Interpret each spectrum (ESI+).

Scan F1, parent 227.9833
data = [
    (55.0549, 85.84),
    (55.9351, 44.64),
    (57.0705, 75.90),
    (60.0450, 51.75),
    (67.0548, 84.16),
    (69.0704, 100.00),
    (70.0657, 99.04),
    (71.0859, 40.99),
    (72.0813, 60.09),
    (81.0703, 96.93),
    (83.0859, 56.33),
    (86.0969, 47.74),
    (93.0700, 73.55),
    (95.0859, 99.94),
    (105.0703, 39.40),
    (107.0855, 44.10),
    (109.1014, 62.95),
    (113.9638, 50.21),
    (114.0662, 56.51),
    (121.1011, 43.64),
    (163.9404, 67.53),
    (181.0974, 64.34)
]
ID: Likely inorganic or metal-containing ion. This scan alone may not settle the call. Confidence 0.78. Observed at 126 s.

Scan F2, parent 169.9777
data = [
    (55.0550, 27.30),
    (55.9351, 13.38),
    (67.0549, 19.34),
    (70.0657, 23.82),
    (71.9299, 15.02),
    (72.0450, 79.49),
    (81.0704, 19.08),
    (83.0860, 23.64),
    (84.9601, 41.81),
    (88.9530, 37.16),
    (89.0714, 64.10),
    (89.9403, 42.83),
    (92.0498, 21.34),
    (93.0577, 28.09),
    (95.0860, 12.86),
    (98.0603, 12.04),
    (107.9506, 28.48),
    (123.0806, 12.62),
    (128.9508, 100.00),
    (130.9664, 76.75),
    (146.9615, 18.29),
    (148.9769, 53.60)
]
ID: Likely inorganic or metal-containing ion. Confidence 0.80. Observed at 128 s.

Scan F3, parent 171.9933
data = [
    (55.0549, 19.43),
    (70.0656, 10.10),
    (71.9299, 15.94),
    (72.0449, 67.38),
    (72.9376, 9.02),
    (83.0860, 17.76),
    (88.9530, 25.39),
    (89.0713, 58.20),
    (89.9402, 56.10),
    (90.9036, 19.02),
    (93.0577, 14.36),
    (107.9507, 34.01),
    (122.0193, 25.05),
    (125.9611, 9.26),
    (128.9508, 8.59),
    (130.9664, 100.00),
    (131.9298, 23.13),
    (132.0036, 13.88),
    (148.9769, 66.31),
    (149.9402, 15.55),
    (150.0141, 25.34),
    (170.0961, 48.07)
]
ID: Likely inorganic or metal-containing ion. This scan alone may not settle the call. Confidence 0.78. Observed at 128 s.

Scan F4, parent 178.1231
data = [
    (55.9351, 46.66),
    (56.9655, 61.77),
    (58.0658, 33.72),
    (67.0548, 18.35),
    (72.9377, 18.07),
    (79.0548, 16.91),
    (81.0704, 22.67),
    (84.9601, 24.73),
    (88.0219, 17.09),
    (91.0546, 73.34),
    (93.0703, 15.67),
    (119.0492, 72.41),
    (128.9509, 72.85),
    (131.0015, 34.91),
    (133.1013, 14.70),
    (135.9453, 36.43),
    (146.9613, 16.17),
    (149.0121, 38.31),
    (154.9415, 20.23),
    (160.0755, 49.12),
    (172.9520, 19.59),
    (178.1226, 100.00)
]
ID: Best ion formula, uncertain: C11H16NO+. Some main peaks are unassigned, so the spectrum may be mixed. Observed at 128 s.

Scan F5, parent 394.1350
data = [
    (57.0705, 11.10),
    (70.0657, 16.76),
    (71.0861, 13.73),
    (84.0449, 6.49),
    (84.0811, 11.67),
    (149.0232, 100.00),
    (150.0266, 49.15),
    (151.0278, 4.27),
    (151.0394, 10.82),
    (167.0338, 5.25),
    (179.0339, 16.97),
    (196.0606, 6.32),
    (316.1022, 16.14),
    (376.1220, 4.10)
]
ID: Ion C15H24NO11+, likely [M+H]+ of C15H23NO11; structure open. Confidence 0.82. Observed at 125 s.
Candidates for C15H23NO11 [M+H]+, with the chance of each: CC(=O)NC1C(O)CC(O)(C(=O)O)OC1C(OC(C)=O)C(O)COC(C)=O (0.10); CC(=O)NC(C(O)CC(=O)C(=O)O)C(O)C(OC(C)=O)C(O)COC(C)=O (0.04); CC(=O)NC1C(O)CC(O)(C(=O)O)OC1C(O)C(COC(C)=O)OC(C)=O (0.04); something else (0.82)
Assigned peaks: 196.0606: C9H10NO4+; 179.0339: C9H7O4+; 167.0338: C8H7O4+; 151.0394: C8H7O3+; 149.0232: C8H5O3+; 84.0811: C5H10N+; 84.0449: C4H6NO+; 71.0861: C5H11+; 70.0657: C4H8N+; 57.0705: C4H9+

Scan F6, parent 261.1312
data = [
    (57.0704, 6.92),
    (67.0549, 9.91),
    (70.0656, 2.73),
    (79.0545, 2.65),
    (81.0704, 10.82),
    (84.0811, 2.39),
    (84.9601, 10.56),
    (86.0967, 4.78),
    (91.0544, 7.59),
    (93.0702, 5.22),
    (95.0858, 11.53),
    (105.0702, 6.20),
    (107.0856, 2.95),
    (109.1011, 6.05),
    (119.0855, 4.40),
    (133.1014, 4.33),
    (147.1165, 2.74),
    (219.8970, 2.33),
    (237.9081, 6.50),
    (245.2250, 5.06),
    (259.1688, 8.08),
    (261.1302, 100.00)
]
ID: By mass alone: 133.1014 C10H13+, 119.0855 C9H11+, 109.1011 C8H13+, 107.0856 C8H11+, 105.0702 C8H9+, 95.0858 C7H11+, 93.0702 C7H9+, 91.0544 C7H7+, 86.0967 C5H12N+, 84.0811 C5H10N+, 81.0704 C6H9+, 79.0545 C6H7+, 70.0656 C4H8N+, 67.0549 C5H7+, 57.0704 C4H9+. No confident formula. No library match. Observed at 128 s.

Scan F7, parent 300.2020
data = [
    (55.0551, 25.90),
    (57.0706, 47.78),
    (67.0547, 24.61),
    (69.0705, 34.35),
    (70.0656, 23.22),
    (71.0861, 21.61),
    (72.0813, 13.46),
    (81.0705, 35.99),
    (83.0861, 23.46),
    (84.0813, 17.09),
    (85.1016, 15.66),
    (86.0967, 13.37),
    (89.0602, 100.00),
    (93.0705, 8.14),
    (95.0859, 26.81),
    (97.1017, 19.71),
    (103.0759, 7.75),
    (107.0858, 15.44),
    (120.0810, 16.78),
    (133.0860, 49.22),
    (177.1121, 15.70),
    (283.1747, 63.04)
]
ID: Best ion formula, uncertain: C12H30NO7+. Confidence 0.84. Observed at 128 s.
Candidates for C12H26O7 [M+NH4]+, with the chance of each: Hexaethylene glycol, OCCOCCOCCOCCOCCOCCO (0.22); something else (0.78)
Assigned peaks: 133.0860: C6H13O3+; 120.0810: C8H10N+; 107.0858: C8H11+; 103.0759: C5H11O2+; 97.1017: C7H13+; 95.0859: C7H11+; 93.0705: C7H9+; 89.0602: C4H9O2+; 86.0967: C5H12N+; 85.1016: C6H13+; 84.0813: C5H10N+; 83.0861: C6H11+; 81.0705: C6H9+; 72.0813: C4H10N+; 71.0861: C5H11+; 70.0656: C4H8N+; 69.0705: C5H9+; 67.0547: C5H7+; 57.0706: C4H9+; 55.0551: C4H7+

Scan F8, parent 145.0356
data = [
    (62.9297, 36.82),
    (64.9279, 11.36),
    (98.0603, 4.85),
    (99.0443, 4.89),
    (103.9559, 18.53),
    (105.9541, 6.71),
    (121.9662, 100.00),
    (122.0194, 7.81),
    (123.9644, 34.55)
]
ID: Likely inorganic or metal-containing ion. This scan alone may not settle the call. Confidence 0.78. Observed at 127 s.

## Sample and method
Mass spectrometer: Q Exactive Plus
Method: C8 reverse phase, positive mode ddMS2, Q Exactive Plus
Run type: blank
Data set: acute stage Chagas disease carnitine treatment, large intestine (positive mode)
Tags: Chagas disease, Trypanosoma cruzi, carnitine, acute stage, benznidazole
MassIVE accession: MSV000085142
